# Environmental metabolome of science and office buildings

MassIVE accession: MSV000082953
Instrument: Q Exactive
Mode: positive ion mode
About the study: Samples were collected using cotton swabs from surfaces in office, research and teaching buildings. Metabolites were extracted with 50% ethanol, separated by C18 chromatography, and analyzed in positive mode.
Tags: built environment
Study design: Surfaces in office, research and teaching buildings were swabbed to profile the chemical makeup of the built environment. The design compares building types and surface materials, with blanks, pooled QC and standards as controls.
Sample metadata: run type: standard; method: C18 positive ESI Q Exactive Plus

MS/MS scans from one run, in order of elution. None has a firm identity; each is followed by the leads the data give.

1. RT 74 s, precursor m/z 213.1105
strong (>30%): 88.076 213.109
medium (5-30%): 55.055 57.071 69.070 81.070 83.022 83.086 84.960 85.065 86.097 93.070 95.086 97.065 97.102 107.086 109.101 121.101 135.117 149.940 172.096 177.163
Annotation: Fragments with one fitting formula: 135.117 C10H15+, 121.101 C9H13+, 109.101 C8H13+, 107.086 C8H11+, 97.102 C7H13+, 93.070 C7H9+, 88.076 C4H10NO+, 85.065 C5H9O+, 83.086 C6H11+, 69.070 C5H9+, 55.055 C4H7+.

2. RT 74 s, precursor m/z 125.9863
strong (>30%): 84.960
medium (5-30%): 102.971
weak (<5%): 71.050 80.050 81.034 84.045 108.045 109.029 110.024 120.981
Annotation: Likely calcium adduct ion: CaC3H4NO2+.

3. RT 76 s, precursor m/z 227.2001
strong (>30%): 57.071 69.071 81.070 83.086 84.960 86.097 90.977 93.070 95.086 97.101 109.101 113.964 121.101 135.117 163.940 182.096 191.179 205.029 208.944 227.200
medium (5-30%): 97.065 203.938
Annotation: Mass differences fit 2 H2O to 191.179. Fragments with one fitting formula: 109.101 C8H13+, 97.101 C7H13+, 97.065 C6H9O+, 95.086 C7H11+, 83.086 C6H11+, 81.070 C6H9+, 69.071 C5H9+, 57.071 C4H9+.

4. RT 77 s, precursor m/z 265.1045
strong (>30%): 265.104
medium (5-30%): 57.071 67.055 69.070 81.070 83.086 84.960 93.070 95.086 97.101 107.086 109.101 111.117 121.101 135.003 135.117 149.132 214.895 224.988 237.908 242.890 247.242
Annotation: Fragments with one fitting formula: 135.117 C10H15+, 121.101 C9H13+, 111.117 C8H15+, 109.101 C8H13+, 107.086 C8H11+, 97.101 C7H13+, 95.086 C7H11+, 93.070 C7H9+, 83.086 C6H11+, 81.070 C6H9+, 69.070 C5H9+, 67.055 C5H7+, 57.071 C4H9+.

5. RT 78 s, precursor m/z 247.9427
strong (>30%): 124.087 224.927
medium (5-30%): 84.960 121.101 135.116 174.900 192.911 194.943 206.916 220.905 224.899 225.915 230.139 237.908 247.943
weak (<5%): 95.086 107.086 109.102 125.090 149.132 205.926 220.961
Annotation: Reads as inorganic or metal-containing ion.

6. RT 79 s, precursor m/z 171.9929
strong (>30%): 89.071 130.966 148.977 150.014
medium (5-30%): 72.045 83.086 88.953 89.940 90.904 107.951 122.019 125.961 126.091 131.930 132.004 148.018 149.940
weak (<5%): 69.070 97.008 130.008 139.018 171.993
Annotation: Reads as inorganic or metal-containing ion.

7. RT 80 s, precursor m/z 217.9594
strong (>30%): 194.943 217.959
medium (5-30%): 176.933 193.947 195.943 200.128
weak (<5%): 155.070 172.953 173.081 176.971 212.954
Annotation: Reads as inorganic or metal-containing ion.

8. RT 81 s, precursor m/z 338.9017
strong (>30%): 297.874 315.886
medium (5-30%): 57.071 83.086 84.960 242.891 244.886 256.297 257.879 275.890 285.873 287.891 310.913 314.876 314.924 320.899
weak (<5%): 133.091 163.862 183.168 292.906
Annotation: Reads as inorganic or metal-containing ion.

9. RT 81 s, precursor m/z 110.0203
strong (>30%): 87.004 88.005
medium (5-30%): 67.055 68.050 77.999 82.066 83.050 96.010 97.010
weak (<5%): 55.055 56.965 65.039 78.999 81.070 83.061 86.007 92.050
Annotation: Likely magnesium adduct ion: MgC2H4N3O+.

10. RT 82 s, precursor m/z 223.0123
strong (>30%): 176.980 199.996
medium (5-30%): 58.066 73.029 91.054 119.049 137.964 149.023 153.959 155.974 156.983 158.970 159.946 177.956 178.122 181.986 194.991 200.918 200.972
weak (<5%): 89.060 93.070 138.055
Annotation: Mass differences fit C2H7N to 177.956. Fragments with one fitting formula: 73.029 C3H5O2+, 58.066 C3H8N+.

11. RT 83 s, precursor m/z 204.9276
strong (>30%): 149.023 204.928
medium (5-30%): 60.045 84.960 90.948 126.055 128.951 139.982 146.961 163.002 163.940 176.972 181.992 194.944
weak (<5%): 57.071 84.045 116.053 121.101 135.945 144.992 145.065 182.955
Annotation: No confident match or formula.

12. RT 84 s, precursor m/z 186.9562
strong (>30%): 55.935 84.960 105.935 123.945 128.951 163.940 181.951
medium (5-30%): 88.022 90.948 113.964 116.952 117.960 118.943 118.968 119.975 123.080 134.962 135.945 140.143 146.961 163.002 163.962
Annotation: Reads as inorganic or metal-containing ion.

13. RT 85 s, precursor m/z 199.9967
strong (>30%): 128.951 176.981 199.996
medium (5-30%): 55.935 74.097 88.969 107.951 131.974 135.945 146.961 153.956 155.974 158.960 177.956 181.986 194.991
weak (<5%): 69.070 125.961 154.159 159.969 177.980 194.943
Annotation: Reads as inorganic or metal-containing ion.

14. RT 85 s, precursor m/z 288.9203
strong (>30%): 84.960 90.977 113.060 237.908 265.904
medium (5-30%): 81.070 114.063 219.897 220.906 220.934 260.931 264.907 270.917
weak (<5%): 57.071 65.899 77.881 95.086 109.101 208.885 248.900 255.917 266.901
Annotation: Reads as inorganic or metal-containing ion.

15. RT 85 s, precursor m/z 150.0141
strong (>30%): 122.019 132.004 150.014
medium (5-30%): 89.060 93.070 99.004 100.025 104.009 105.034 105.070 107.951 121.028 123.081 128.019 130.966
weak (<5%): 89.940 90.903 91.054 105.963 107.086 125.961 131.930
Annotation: Mass differences fit H2O to 132.004, CO to 122.019.

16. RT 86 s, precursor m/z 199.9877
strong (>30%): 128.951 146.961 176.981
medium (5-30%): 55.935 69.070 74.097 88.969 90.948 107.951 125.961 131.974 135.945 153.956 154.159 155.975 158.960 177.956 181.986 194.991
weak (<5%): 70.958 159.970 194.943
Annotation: Reads as inorganic or metal-containing ion.

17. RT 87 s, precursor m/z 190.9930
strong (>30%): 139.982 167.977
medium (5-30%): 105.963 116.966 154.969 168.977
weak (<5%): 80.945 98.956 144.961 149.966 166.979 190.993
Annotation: Reads as inorganic or metal-containing ion.

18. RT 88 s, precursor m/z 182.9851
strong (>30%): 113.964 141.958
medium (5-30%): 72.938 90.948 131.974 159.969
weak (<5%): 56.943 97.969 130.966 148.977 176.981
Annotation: Reads as inorganic or metal-containing ion.

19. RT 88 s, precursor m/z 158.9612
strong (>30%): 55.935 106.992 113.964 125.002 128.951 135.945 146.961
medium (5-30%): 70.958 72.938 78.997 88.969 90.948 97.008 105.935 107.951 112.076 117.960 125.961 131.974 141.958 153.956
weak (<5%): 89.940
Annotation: Reads as inorganic or metal-containing ion.

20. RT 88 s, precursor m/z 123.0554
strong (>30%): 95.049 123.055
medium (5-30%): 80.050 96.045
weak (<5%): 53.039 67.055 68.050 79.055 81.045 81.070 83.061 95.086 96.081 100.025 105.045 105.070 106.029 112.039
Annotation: Composition C6H7N2O+; not identified further.

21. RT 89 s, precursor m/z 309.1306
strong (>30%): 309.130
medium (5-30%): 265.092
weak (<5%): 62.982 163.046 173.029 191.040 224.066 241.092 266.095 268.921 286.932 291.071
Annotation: Tentative composition C14H22NaO6+. This ion alone may not settle the call.

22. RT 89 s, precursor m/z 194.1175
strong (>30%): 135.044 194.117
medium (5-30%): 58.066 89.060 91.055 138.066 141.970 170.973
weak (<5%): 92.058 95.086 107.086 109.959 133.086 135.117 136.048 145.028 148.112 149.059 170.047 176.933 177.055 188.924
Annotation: Ion C11H16NO2+, likely [M+H]+ of C11H15NO2; structure open.
Peak formulas, by exact mass: m/z 58.066 C3H8N+; m/z 91.055 C7H7+; m/z 135.044 C8H7O2+ loss of C3H9N; m/z 148.112 C10H14N+ loss of CH2O2; m/z 194.117 C11H16NO2+ (precursor)
Possible structures for C11H15NO2 [M+H]+ (probability): 0.08 1,3-Benzodioxolylbutanamine, CCC(N)Cc1ccc2c(c1)OCO2; 0.04 CNC(C)Cc1cccc(C(=O)O)c1 (in silico); 0.88 something else
